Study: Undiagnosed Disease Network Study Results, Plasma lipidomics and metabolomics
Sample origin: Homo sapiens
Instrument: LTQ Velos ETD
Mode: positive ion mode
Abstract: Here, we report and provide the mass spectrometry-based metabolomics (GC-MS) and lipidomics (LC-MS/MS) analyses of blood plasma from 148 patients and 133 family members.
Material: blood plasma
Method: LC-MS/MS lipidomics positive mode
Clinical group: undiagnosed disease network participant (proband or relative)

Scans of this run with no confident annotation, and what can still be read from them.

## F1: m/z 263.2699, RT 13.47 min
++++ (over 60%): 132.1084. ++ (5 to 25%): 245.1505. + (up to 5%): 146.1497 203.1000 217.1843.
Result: Best ion formula, uncertain: C14H35N2O2+. This scan alone may not settle the call. Some main peaks are unassigned, so the spectrum may be mixed.

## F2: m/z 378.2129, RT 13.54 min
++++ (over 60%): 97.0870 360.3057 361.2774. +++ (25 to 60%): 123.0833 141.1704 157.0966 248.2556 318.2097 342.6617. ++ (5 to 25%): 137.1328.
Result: Best ion formula, uncertain: C17H32NO8+. This scan alone may not settle the call.

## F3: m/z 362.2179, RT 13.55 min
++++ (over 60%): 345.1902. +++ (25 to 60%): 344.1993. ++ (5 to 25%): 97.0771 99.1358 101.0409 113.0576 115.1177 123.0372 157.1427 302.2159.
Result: Neutral losses: NH3 to 345.1902. Ion C17H32NO7+, likely [M+NH4]+ of C17H28O7; structure open. This scan alone may not settle the call. (p = 0.74)

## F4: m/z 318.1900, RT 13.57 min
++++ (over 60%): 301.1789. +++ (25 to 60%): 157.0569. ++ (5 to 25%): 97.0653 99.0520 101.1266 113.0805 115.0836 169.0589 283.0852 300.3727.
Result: Ion formula C15H28NO6+; adduct and structure open. This scan alone may not settle the call.

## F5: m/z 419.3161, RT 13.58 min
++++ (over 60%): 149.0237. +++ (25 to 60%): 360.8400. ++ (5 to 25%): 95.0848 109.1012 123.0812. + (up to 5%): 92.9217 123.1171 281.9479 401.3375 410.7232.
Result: Peaks explained: 149.0237 C8H5O3+, 123.1171 C9H15+, 123.0812 C8H11O+, 109.1012 C8H13+, 95.0848 C7H11+. Ion C26H43O4+, likely [M+H]+ of C26H42O4; structure open. (p = 0.84).
Ranked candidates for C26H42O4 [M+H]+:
- 0.30 Diisononyl phthalate, CC(C)CCCCCCOC(=O)c1ccccc1C(=O)OCCCCCCC(C)C
- 0.04 Octyl decyl phthalate, CCCCCCCCCCOC(=O)c1ccccc1C(=O)OCCCCCCCC
- 0.66 something else

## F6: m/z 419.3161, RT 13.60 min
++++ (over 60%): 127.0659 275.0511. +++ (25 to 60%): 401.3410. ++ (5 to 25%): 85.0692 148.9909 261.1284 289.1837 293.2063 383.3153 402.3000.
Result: Best ion formula, uncertain: C26H43O4+. This scan alone may not settle the call. Some main peaks are unassigned, so the spectrum may be mixed.

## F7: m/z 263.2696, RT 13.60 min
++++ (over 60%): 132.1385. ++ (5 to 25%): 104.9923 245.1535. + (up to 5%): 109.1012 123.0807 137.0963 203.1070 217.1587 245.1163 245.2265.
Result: Best ion formula, uncertain: C14H35N2O2+. (p = 0.74)

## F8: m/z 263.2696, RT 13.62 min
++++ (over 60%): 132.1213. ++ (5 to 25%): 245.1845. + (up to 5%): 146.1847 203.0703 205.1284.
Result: Best ion formula, uncertain: C14H35N2O2+. This scan alone may not settle the call. Some main peaks are unassigned, so the spectrum may be mixed.
